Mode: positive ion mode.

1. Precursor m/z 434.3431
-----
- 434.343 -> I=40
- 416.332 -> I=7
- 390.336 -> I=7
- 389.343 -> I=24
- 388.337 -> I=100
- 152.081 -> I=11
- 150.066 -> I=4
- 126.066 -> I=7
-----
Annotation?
Ion C25H44N3O3+, likely [M+H]+ of C25H43N3O3; structure open. RT = 8.4 min

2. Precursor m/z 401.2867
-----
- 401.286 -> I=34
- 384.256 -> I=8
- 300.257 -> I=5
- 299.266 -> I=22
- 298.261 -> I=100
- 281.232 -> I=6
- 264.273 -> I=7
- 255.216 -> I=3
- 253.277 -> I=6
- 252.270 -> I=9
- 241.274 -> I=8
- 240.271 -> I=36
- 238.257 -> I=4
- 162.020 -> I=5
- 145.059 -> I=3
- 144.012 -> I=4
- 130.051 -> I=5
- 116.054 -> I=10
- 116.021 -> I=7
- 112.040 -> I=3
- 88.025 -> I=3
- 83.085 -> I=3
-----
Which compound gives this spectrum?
Ion C21H41N2O3S+, likely [M+H]+ of C21H40N2O3S; structure open. Class: Carboxylic acids and derivatives. RT = 8.5 min.
Chance of each structure for C21H40N2O3S [M+H]+: CCCCCCCCCCCCCCCC1NC(C(=O)NCC(=O)O)CS1 (in silico), p=0.18 | not listed, p=0.82
Peak assignments: m/z 116.054 C5H10NS+ | m/z 130.051 C5H8NO3+ | m/z 144.012 C5H6NO2S+ | m/z 240.271 C16H34N+ (loss of C5H7NO3S) | m/z 252.270 C17H34N+ (loss of C4H7NO3S) | m/z 281.232 C18H33S+ (loss of C3H8N2O3) | m/z 384.256 C21H38NO3S+ (loss of NH3) | m/z 401.286 C21H41N2O3S+ (precursor)

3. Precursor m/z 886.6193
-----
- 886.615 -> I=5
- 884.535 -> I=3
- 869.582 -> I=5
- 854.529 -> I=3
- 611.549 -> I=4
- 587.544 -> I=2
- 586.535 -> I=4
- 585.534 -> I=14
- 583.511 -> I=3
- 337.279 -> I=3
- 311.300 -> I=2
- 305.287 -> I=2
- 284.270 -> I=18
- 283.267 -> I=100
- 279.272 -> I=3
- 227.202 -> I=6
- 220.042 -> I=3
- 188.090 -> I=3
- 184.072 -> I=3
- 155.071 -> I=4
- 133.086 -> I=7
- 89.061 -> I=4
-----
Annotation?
Tentative composition C48H89NO11P+. Much of the strong signal is not assigned to this ion. RT = 8.7 min

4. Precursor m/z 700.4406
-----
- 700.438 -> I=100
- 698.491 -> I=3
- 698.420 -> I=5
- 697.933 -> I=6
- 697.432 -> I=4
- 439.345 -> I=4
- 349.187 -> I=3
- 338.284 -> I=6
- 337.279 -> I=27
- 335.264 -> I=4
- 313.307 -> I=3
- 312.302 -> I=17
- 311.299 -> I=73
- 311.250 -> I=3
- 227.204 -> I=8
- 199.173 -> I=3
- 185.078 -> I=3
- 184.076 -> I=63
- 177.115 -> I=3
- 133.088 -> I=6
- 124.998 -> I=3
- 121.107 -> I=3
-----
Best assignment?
Not annotated. RT = 8.7 min

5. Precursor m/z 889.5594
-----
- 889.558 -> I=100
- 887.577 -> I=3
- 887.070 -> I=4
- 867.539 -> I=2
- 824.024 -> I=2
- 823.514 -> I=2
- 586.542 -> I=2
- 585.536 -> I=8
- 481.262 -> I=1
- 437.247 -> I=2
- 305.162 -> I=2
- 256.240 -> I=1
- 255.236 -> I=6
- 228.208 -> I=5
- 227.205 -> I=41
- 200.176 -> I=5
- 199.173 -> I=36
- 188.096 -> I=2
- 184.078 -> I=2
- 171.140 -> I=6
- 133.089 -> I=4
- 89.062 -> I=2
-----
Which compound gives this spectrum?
Tentative composition C47H84O13P+. What was isolated is the M+2 isotope of that ion. RT = 8.9 min

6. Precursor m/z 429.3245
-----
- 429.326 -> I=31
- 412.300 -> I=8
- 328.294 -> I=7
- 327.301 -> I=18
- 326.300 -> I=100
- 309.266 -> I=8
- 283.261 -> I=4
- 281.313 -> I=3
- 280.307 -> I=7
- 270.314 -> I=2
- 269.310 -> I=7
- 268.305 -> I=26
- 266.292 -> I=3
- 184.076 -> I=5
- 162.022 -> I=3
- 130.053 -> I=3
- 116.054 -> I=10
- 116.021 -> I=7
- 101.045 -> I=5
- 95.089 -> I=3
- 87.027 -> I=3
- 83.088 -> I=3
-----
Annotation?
Formula candidates: C25H41N4O2+ (61% of fragment height). RT = 9.1 min

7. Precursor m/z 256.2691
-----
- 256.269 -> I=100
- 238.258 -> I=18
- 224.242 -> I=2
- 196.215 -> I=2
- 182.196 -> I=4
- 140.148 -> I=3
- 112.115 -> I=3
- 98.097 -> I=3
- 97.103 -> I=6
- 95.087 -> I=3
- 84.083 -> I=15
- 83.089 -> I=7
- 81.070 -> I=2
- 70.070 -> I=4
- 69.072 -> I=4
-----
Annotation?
Losses from the precursor: H2O to 238.258, CH4O to 224.242. RT = 9.2 min

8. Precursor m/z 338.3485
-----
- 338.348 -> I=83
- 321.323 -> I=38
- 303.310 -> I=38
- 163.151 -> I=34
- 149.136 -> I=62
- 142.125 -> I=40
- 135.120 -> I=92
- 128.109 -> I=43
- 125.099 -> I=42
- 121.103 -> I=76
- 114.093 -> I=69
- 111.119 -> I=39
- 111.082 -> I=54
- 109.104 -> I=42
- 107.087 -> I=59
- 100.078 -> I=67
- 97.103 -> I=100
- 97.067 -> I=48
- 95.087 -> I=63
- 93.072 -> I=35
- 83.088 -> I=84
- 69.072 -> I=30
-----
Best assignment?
Losses from the precursor: NH3 to 321.323, H2O + NH3 to 303.310. RT = 9.7 min

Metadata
Source given for the study: food metagenome
Acquired on: maXis
Sample: method: C18 RP-UHPLC, positive polarity, Bruker maXis Impact; extract: ethanol
Study: GFOP - Food - Plate5 meat
Repository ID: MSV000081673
